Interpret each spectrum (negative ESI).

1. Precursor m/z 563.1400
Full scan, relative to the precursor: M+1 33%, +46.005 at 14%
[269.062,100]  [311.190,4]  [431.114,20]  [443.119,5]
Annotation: Ion formula C26H27O14-; adduct and structure open. This scan alone may not settle the call. Elutes at 68.9 min. CE 35.

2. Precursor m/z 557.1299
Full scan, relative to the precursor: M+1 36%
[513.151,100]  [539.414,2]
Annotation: Candidate ion formulas, none certain: C19H31N2O13P2- (51% of fragment height). Elutes at 69.0 min. CE 35.

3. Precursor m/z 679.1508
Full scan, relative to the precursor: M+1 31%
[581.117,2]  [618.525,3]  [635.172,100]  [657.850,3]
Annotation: Best ion formula, uncertain: C30H31O18-. Much of the strong signal is not assigned to this ion. Elutes at 69.1 min. CE 35.

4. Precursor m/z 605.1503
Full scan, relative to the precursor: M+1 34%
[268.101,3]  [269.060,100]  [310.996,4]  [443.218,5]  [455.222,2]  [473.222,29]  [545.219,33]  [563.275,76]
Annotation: Best ion formula, uncertain: C28H29O15-. Much of the strong signal is not assigned to this ion. Elutes at 69.1 min. CE 35.

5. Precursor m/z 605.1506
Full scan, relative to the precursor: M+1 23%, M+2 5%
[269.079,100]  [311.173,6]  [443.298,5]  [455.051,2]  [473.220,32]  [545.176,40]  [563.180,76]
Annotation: Best ion formula, uncertain: C28H29O15-. This scan alone may not settle the call. Much of the strong signal is not assigned to this ion. Elutes at 69.6 min. CE 35.

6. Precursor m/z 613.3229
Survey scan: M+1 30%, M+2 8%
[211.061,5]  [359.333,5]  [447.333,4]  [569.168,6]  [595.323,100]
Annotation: Best ion formula, uncertain: C31H49O12-. This scan alone may not settle the call. Much of the strong signal is not assigned to this ion. Elutes at 69.7 min. CE 35.

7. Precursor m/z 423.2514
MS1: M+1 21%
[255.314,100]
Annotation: Best ion formula, uncertain: C20H40O7P-. Much of the strong signal is not assigned to this ion. Elutes at 69.9 min. CE 35.

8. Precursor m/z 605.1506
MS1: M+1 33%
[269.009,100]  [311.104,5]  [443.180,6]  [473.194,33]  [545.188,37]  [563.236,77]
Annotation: Best ion formula, uncertain: C28H29O15-. Much of the strong signal is not assigned to this ion. Elutes at 70.0 min. CE 35.

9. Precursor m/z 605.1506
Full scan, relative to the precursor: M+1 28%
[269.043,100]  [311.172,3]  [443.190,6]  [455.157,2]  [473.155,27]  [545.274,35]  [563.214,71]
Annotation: Best ion formula, uncertain: C28H29O15-. This scan alone may not settle the call. Much of the strong signal is not assigned to this ion. Elutes at 70.4 min. CE 35.

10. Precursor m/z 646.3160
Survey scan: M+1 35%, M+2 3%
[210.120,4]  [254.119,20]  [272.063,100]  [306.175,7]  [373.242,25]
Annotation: Candidate ion formulas, none certain: C33H48N3O8S- (91% of fragment height). Elutes at 70.7 min. CE 35.

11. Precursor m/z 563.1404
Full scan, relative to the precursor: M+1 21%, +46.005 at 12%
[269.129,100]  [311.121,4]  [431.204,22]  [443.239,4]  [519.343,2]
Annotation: Ion formula C26H27O14-; adduct and structure open. This scan alone may not settle the call. Much of the strong signal is not assigned to this ion. Elutes at 70.8 min. CE 35.

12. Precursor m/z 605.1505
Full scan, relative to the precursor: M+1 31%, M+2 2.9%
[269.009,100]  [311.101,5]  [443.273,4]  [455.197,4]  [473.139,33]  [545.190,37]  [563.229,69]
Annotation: Best ion formula, uncertain: C28H29O15-. Much of the strong signal is not assigned to this ion. Elutes at 71.0 min. CE 35.

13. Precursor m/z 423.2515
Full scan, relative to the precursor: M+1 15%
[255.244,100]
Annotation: Best ion formula, uncertain: C20H40O7P-. Elutes at 71.0 min. CE 35.

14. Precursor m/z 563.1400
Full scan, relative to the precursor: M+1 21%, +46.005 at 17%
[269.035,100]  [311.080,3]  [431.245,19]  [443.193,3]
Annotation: Best ion formula, uncertain: C26H27O14-. This scan alone may not settle the call. Much of the strong signal is not assigned to this ion. Elutes at 71.2 min. CE 35.

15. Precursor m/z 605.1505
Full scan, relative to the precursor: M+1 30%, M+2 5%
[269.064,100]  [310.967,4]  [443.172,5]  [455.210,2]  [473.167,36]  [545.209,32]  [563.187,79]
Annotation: Best ion formula, uncertain: C28H29O15-. This scan alone may not settle the call. Much of the strong signal is not assigned to this ion. Elutes at 71.5 min. CE 35.

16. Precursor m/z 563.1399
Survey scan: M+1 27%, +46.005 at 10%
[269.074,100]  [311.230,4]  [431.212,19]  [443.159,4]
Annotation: Ion formula C26H27O14-; adduct and structure open. This scan alone may not settle the call. Much of the strong signal is not assigned to this ion. Elutes at 71.6 min. CE 35.

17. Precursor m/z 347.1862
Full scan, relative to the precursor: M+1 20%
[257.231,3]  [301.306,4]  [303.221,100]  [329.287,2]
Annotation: Ion formula C20H27O5-; adduct and structure open. This scan alone may not settle the call. Much of the strong signal is not assigned to this ion. Elutes at 71.8 min. CE 35.

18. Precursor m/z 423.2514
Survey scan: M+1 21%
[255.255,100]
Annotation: Best ion formula, uncertain: C20H40O7P-. This scan alone may not settle the call. Elutes at 71.9 min. CE 35.

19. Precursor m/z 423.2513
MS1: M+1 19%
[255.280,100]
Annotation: Best ion formula, uncertain: C20H40O7P-. This scan alone may not settle the call. Elutes at 72.0 min. CE 35.

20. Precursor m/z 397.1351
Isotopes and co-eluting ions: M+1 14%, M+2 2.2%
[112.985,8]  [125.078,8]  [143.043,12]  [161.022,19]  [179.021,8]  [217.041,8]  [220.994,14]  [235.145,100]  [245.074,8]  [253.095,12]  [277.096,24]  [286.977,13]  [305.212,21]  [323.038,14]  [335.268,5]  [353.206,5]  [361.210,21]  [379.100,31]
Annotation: Best ion formula, uncertain: C15H25O12-. This scan alone may not settle the call. Much of the strong signal is not assigned to this ion. Elutes at 72.1 min. CE 35.

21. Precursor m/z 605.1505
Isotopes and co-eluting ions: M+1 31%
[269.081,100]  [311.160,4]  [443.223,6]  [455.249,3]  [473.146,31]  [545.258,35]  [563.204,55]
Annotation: Best ion formula, uncertain: C28H29O15-. Elutes at 72.3 min. CE 35.

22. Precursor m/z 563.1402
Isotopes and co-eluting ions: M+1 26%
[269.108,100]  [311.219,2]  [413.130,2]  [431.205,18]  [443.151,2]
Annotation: Best ion formula, uncertain: C26H27O14-. This scan alone may not settle the call. Much of the strong signal is not assigned to this ion. Elutes at 72.5 min. CE 35.

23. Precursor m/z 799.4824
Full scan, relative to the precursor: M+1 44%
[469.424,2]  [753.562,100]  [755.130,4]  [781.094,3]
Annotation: Best ion formula, uncertain: C42H71O14-. This scan alone may not settle the call. Much of the strong signal is not assigned to this ion. Elutes at 72.7 min. CE 35.

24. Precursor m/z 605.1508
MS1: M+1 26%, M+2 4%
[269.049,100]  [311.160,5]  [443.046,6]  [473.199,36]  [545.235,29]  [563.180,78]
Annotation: Best ion formula, uncertain: C28H29O15-. Much of the strong signal is not assigned to this ion. Elutes at 72.8 min. CE 35.

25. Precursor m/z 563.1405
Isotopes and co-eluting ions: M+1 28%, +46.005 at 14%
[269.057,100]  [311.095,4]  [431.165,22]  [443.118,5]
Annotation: Ion formula C26H27O14-; adduct and structure open. This scan alone may not settle the call. Much of the strong signal is not assigned to this ion. Elutes at 72.9 min. CE 35.

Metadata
Listed for the study as a whole: Petroselinum crispum, blank sample
MS platform: LTQ-FT (Thermo Fisher Scientific)
Sample metadata: organism: Petroselinum crispum; cultivar: Paramount; tissue: shoot; treatment: greenhouse grown
Study: LC-MS analysis of parsley
